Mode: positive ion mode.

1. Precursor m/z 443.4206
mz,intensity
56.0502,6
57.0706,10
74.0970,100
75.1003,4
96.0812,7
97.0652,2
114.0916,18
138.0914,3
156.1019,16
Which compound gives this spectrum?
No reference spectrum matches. Candidate ion formulas, none certain: C26H55N2O3+, score 0.63. The first would be C26H54N2O3 as [M+H]+. If C26H55N2O3+: assigned ions: 156.1019 C8H14NO2+, 114.0916 C6H12NO+, 96.0812 C6H10N+, 74.0970 C4H12N+, 57.0706 C4H9+, 56.0502 C3H6N+. RT 10.2 min.

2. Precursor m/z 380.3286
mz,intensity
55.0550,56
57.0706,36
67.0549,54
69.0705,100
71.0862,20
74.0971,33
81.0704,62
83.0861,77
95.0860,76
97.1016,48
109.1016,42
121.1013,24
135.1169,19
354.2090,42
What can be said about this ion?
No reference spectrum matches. Formula: undetermined. By mass alone: 135.1169 C10H15+, 121.1013 C9H13+, 109.1016 C8H13+, 97.1016 C7H13+, 95.0860 C7H11+, 83.0861 C6H11+, 81.0704 C6H9+, 74.0971 C4H12N+, 71.0862 C5H11+, 69.0705 C5H9+, 67.0549 C5H7+. RT 10.2 min.

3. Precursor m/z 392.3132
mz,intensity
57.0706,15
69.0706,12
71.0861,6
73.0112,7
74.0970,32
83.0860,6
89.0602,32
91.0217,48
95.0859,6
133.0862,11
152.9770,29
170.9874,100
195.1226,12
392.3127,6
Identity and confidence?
Best ion formula, uncertain: C22H43NNaO3+. Another ion of the same compound would help confirm this. Some main peaks are unassigned, so the spectrum may be mixed. RT 10.2 min.

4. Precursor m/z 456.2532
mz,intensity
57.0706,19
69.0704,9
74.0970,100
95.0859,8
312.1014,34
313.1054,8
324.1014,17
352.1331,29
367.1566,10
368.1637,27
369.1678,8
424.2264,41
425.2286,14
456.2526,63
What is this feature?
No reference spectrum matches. Formula: undetermined. By mass alone: 95.0859 C7H11+, 74.0970 C4H12N+, 69.0704 C5H9+. RT 10.2 min.

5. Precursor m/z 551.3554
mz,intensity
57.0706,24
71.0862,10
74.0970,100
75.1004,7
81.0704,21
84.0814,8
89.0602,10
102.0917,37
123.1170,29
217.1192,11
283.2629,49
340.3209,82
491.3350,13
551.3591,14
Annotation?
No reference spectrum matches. Formula: undetermined. Losses from the precursor: C2H4O2 to 491.3350. By mass alone: 123.1170 C9H15+, 102.0917 C5H12NO+, 89.0602 C4H9O2+, 84.0814 C5H10N+, 81.0704 C6H9+, 74.0970 C4H12N+, 71.0862 C5H11+. RT 10.2 min.

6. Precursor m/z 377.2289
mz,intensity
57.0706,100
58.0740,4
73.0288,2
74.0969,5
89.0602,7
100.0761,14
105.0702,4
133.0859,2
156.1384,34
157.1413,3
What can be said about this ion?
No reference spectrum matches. Formula: undetermined. By mass alone: 156.1384 C9H18NO+, 100.0761 C5H10NO+, 89.0602 C4H9O2+. RT 10.3 min.

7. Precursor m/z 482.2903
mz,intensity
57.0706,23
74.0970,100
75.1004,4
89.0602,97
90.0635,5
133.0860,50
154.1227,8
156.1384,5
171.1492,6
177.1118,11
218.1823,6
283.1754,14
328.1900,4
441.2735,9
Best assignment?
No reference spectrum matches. Formula: undetermined. By mass alone: 133.0860 C6H13O3+, 89.0602 C4H9O2+, 74.0970 C4H12N+. Commonly read as 133.0860 (polyethylene glycol unit), 89.0602 (polyethylene glycol unit), though other structures fit. RT 10.3 min.

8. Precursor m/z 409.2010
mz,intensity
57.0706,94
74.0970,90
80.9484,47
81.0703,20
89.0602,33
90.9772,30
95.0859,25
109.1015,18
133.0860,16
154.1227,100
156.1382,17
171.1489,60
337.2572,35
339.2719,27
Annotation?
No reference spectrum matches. Formula: undetermined. By mass alone: 154.1227 C9H16NO+, 133.0860 C6H13O3+, 109.1015 C8H13+, 95.0859 C7H11+, 89.0602 C4H9O2+, 81.0703 C6H9+, 74.0970 C4H12N+. Commonly read as 133.0860 (polyethylene glycol unit), 89.0602 (polyethylene glycol unit), though other structures fit. RT 10.3 min.

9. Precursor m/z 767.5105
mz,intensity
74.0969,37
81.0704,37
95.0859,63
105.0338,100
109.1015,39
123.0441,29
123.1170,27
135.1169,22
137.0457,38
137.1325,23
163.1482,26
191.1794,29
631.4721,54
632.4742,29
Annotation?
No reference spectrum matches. Formula: undetermined. By mass alone: 163.1482 C12H19+, 137.1325 C10H17+, 135.1169 C10H15+, 123.1170 C9H15+, 123.0441 C7H7O2+, 109.1015 C8H13+, 95.0859 C7H11+, 81.0704 C6H9+, 74.0969 C4H12N+. RT 10.3 min.

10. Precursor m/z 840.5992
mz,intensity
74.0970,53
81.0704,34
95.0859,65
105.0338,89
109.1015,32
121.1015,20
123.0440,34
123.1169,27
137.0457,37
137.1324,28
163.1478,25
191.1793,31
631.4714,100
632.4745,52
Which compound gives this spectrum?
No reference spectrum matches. Formula: undetermined. By mass alone: 123.1169 C9H15+, 123.0440 C7H7O2+, 121.1015 C9H13+, 109.1015 C8H13+, 95.0859 C7H11+, 81.0704 C6H9+, 74.0970 C4H12N+. RT 10.3 min.

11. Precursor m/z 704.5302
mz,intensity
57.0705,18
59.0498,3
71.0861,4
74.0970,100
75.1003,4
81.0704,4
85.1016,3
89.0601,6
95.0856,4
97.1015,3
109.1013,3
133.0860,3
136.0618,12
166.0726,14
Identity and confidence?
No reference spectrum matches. Formula: undetermined. By mass alone: 166.0726 C6H8N5O+, 136.0618 C5H6N5+, 89.0601 C4H9O2+, 74.0970 C4H12N+, 57.0705 C4H9+. RT 10.4 min.

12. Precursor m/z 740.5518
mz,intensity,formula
57.0705,14,C4H9+
60.0450,10,
67.0547,6,C5H7+
69.0705,11,C5H9+
71.0860,8,C5H11+
74.0970,43,
81.0703,12,C6H9+
83.0860,9,C6H11+
89.0601,33,C4H9O2+
95.0858,14,C7H11+
133.0857,12,C6H13O3+
309.2783,100,
310.2818,25,
650.5704,10,
What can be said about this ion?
Composition C38H78NO12+; not identified further. (p = 0.99). RT 10.4 min.

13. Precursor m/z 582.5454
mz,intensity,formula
57.0706,28,C4H9+
60.0451,31,
69.0705,16,C5H9+
71.0860,14,C5H11+
74.0970,100,
81.0705,19,C6H9+
83.0861,15,C6H11+
89.0602,74,
95.0860,16,C7H11+
133.0859,32,
306.3152,22,
324.3260,19,
564.5341,32,
565.5376,13,
Best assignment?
Best ion formula, uncertain: C36H72NO4+. (p = 0.75). RT 10.4 min.

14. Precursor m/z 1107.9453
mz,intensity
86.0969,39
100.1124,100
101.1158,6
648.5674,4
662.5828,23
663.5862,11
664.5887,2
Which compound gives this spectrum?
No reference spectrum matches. Formula: undetermined. By mass alone: 100.1124 C6H14N+, 86.0969 C5H12N+. Commonly read as 86.0969 (leucine or isoleucine immonium), though other structures fit. RT 10.5 min.

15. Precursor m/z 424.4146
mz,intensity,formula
57.0706,30,C4H9+
62.0607,100,C2H8NO+
69.0705,82,C5H9+
74.0970,60,C4H12N+
83.0862,15,C6H11+
89.0602,48,
133.0860,23,
283.2632,69,C18H35O2+ (loss of C9H19N)
284.2657,15,
300.2891,49,
301.2925,15,
351.2709,20,
353.2869,22,
424.4155,61,C27H54NO2+ precursor
Best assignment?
Best ion formula, uncertain: C27H54NO2+. (p = 0.53). RT 10.5 min.

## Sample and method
Source given for the study: environmental samples
MS platform: Q Exactive HF
Preparation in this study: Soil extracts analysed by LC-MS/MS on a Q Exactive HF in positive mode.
Setting: forest
Method: positive mode LC-MS/MS, Q Exactive HF
Material: forest soil
Title: Tuebingen Forest Soil Meta-Metabolome
